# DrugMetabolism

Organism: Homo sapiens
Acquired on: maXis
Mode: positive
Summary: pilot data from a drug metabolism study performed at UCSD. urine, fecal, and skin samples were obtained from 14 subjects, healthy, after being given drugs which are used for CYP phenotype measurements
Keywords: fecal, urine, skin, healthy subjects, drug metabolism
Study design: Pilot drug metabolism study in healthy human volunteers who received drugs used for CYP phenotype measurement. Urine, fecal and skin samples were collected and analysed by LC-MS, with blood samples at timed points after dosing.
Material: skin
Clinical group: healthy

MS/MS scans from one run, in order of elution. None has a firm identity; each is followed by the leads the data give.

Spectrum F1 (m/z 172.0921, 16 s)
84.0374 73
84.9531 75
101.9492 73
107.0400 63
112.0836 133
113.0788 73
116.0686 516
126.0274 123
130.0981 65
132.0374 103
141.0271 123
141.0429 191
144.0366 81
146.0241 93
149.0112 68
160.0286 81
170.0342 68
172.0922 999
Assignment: Fragments with one fitting formula: 116.0686 C5H10NO2+. No confident formula. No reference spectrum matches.

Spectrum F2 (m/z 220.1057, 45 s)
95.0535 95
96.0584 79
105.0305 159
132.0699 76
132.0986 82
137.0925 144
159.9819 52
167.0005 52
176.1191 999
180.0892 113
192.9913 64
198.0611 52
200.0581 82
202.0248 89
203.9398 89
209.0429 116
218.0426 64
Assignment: Formula candidates: C11H14N3O2+ 0.12. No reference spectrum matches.

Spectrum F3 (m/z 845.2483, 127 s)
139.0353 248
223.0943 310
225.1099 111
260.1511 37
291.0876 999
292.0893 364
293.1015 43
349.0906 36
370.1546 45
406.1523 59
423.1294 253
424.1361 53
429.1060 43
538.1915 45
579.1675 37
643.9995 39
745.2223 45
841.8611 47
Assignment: Best ion formula, uncertain: C40H45O20+. Likely class: Flavonoids. Estimated probability 0.83.
Assigned peaks: 223.0943 = C12H15O4+; 225.1099 = C12H17O4+; 291.0876 = C15H15O6+; 293.1015 = C15H17O6+; 745.2223 = C32H41O20+
Ranked candidates for C20H22O10 [2M+H]+: Oc1ccc(C2Oc3cc(OC4OCC(O)C(O)C4O)cc(O)c3CC2O)cc1O 0.30; OCC1OC(Oc2cc(O)c3c(c2)OC(c2ccc(O)c(O)c2)C(O)C3)C(O)C1O 0.13; none of these 0.57

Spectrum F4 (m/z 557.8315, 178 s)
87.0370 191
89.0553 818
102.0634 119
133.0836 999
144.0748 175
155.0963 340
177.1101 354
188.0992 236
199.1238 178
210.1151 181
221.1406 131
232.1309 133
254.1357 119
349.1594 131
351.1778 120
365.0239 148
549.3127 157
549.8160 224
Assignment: Fragments with one fitting formula: 144.0748 C5H10N3O2+. No confident formula. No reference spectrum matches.

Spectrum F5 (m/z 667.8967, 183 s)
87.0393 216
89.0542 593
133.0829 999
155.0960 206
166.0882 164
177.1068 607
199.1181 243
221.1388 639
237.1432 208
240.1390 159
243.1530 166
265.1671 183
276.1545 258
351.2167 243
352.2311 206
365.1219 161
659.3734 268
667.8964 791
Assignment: No confident formula. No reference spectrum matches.

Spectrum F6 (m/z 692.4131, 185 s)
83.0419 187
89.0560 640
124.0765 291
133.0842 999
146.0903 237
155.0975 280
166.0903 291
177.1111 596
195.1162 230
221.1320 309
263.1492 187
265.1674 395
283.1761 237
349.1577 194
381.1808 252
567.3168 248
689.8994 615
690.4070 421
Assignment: Fragments with one fitting formula: 146.0903 C5H12N3O2+, 124.0765 C7H10NO+. No confident formula. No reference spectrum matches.

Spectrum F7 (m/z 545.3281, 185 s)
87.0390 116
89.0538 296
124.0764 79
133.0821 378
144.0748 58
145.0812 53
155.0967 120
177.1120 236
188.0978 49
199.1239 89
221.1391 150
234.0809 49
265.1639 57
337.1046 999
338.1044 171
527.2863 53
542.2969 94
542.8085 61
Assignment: Fragments with one fitting formula: 144.0748 C5H10N3O2+, 124.0764 C7H10NO+. No confident formula. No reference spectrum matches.

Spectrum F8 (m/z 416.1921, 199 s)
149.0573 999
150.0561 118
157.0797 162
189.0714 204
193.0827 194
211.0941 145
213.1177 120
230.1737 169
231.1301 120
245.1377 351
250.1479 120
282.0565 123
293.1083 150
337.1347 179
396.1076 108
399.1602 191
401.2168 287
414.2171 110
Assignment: Best ion formula, uncertain: C19H30NO9+. This ion alone may not settle the call.

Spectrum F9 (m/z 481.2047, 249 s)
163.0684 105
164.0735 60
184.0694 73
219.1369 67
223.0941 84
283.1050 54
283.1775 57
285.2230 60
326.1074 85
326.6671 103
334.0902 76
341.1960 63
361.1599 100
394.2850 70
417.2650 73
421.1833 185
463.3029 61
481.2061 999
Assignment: Mass differences fit C2H4O2 to 421.1833. No confident formula. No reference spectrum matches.

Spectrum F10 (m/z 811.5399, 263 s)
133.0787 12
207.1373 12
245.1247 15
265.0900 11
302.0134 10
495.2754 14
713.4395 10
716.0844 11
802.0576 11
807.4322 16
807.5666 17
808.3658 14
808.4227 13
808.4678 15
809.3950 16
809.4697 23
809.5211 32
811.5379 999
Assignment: Best ion formula, uncertain: C43H81NaO10P+. This ion alone may not settle the call.

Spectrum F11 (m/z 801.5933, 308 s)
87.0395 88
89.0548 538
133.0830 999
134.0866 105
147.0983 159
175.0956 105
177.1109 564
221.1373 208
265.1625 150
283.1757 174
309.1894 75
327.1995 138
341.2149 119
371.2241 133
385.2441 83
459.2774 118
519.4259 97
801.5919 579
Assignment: Best ion formula, uncertain: C41H85O14+.

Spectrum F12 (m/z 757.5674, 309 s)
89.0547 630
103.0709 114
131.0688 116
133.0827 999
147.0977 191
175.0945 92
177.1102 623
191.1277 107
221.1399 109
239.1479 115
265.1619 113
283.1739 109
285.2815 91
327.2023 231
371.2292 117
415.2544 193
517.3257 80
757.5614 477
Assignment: Ion C39H81O13+, likely [M+H]+ of C39H80O13; structure open.

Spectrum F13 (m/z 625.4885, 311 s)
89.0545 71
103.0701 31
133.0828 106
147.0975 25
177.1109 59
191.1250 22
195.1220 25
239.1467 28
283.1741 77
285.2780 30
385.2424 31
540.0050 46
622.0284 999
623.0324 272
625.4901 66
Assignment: Best ion formula, uncertain: C33H69O10+. Much of the strong signal is not assigned to this ion.

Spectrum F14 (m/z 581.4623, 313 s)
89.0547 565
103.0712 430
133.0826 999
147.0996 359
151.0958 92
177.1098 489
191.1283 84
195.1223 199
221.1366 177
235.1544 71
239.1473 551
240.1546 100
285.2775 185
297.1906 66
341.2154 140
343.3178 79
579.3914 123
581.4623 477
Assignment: Best ion formula, uncertain: C31H65O9+.

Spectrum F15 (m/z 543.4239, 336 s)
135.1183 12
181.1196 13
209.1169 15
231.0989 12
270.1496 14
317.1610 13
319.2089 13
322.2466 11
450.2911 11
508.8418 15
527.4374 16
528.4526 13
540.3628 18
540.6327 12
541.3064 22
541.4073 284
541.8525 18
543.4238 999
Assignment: Formula candidates: C31H59O7+ 0.23. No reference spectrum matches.

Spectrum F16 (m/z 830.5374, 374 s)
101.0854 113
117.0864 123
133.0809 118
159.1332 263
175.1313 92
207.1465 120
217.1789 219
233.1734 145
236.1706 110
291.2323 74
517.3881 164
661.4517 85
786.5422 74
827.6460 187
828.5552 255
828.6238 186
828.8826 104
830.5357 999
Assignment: Best ion formula, uncertain: C45H78NNaO9P+. This ion alone may not settle the call.

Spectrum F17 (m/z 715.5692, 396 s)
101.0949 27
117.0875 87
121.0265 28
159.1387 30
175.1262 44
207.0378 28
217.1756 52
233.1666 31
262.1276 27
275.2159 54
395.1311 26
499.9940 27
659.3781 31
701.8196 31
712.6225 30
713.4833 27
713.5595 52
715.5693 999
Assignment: Best ion formula, uncertain: C44H76NO6+. The selected precursor is its M+1 isotope peak.

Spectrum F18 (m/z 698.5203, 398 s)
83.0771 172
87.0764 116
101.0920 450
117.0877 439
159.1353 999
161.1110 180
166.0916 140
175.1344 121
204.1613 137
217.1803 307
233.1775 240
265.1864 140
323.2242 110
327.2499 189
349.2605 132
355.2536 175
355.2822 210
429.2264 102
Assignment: No confident formula. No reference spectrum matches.

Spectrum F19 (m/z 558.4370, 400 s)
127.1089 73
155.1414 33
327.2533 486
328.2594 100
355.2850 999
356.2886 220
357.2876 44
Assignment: Ion C31H60NO7+, likely [M+NH4]+ of C31H56O7; structure open. Likely class: Glycerolipids. Estimated probability 0.96.
Assigned peaks: 327.2533 = C19H35O4+; 355.2850 = C21H39O4+

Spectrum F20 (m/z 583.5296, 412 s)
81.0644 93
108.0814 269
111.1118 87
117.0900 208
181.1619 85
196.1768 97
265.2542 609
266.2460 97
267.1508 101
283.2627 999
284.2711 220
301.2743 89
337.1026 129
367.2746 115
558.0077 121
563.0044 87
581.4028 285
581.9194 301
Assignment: Best ion formula, uncertain: C36H71O5+. Estimated probability 0.83.
Assigned peaks: 117.0900 = C6H13O2+; 265.2542 = C18H33O+; 283.2627 = C18H35O2+; 301.2743 = C18H37O3+

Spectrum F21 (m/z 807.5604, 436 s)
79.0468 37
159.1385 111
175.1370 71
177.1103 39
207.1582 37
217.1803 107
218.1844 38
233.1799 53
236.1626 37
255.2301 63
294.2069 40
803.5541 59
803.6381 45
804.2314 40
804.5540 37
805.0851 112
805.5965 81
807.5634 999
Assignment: Best ion formula, uncertain: C45H80N2O8P+. A better scan would help confirm this.
